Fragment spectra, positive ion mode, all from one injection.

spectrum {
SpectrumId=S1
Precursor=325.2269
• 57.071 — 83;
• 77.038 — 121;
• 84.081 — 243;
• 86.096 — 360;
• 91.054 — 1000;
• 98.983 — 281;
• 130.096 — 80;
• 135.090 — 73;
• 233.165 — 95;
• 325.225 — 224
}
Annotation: [M]+ of C21H29N2O, probably Denatonium, CC[N+](CC)(CC(=O)Nc1c(C)cccc1C)Cc1ccccc1. Likely class: Carboxylic acids and derivatives. (p = 0.86). Retention time: 16.5 min.
Assigned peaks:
- 57.071 C4H9+
- 77.038 C6H5+ phenyl
- 84.081 C5H10N+
- 86.096 C5H12N+
- 91.054 C7H7+ benzyl/tropylium
- 233.165 C14H21N2O+ (loss of C7H8)
- 325.225 C21H29N2O+ precursor
Ranked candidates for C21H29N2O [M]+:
- 0.86 Denatonium, CC[N+](CC)(CC(=O)Nc1c(C)cccc1C)Cc1ccccc1
- 0.14 none of these

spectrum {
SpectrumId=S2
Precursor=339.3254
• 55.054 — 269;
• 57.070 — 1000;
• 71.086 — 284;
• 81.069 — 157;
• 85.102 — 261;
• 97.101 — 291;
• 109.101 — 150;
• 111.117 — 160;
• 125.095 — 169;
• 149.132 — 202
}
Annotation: Tentative composition C22H43O2+. (p = 0.88). Retention time: 16.5 min.
Assigned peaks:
- 55.054 C4H7+
- 57.070 C4H9+
- 71.086 C5H11+
- 81.069 C6H9+
- 85.102 C6H13+
- 97.101 C7H13+
- 109.101 C8H13+
- 111.117 C8H15+
- 125.095 C8H13O+
- 149.132 C11H17+

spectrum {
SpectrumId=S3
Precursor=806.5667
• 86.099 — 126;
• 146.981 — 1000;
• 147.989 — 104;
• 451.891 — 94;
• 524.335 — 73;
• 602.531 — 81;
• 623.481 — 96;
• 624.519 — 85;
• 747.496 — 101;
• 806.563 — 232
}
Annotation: Tentative composition C44H82NNaO8P+. (p = 0.56). Retention time: 16.5 min.
Assigned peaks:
- 146.981 C2H5NaO4P+
- 524.335 C25H51NO8P+
- 747.496 C41H73NaO8P+ (loss of C3H9N)
- 806.563 C44H82NNaO8P+ precursor

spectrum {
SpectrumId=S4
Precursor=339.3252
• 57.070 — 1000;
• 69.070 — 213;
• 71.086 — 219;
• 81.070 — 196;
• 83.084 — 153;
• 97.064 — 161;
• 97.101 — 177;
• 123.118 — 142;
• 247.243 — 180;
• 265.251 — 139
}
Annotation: Tentatively 8-hydroxydocosanoic acid, CCCCCCCCCCCCCCC(O)CCCCCCC(=O)O or a related isomer (C22H44O3, [M+H-H2O]+). (p = 0.51). Retention time: 16.5 min.
Assigned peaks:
- 57.070 C4H9+
- 69.070 C5H9+
- 71.086 C5H11+
- 81.070 C6H9+
- 97.064 C6H9O+
- 97.101 C7H13+
- 123.118 C9H15+
- 265.251 C18H33O+ (loss of C4H10O)

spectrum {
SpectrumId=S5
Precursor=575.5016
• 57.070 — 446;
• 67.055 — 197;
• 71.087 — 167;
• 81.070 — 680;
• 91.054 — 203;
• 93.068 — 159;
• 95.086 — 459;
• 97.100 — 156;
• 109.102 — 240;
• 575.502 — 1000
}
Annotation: Ion formula C37H67O4+; adduct and structure open. A better scan would help confirm this. (p = 0.92). Retention time: 16.6 min.
Assigned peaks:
- 57.070 C4H9+
- 67.055 C5H7+
- 71.087 C5H11+
- 81.070 C6H9+
- 91.054 C7H7+
- 93.068 C7H9+
- 95.086 C7H11+
- 97.100 C7H13+
- 109.102 C8H13+
- 575.502 C37H67O4+ precursor

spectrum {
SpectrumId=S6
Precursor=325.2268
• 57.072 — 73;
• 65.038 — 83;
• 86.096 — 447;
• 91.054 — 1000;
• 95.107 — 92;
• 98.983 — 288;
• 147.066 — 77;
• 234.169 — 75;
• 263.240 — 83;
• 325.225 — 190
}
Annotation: [M]+ of C21H29N2O, probably Denatonium, CC[N+](CC)(CC(=O)Nc1c(C)cccc1C)Cc1ccccc1. (p = 0.85). Retention time: 16.6 min.
Assigned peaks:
- 65.038 C5H5+
- 86.096 C5H12N+
- 91.054 C7H7+ benzyl/tropylium
- 325.225 C21H29N2O+ precursor
Ranked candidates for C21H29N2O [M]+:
- 0.85 Denatonium, CC[N+](CC)(CC(=O)Nc1c(C)cccc1C)Cc1ccccc1
- 0.15 none of these

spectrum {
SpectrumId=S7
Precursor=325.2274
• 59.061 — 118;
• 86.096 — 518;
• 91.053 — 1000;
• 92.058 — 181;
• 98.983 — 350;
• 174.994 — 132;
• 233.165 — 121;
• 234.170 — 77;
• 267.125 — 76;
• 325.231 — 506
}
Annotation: Fragments with one fitting formula: 86.096 C5H12N+, 59.061 C2H7N2+. Possible markers: 86.096 (leucine or isoleucine immonium). Retention time: 16.6 min.

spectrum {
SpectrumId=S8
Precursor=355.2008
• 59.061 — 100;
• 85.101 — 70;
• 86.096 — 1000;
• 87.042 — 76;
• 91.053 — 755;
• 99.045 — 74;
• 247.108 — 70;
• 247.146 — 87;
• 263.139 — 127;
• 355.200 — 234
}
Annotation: Formula candidates: C21H27N2O3+ (score 0.59, explains 64%). The first would be C21H26N2O3 as [M+H]+. If C21H27N2O3+: fragments: 263.139 C14H19N2O3+, 247.146 C19H19+, 247.108 C13H15N2O3+, 91.053 C7H7+, 86.096 C5H12N+, 85.101 C6H13+, 59.061 C2H7N2+. Retention time: 16.7 min.

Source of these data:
Organism: Nepenthes x ventrata
Instrument: Bruker Daltonics maXis series
Sample metadata: material: pitcher tissue; method: diluted 1:10 injection, positive mode; extract: non-polar (MTBE); time: 72 h; treatment: untreated (no prey)
Data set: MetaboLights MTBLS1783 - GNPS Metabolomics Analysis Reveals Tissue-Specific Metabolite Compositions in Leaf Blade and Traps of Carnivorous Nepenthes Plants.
Keywords: GNPS Metabolomics MetaboLights
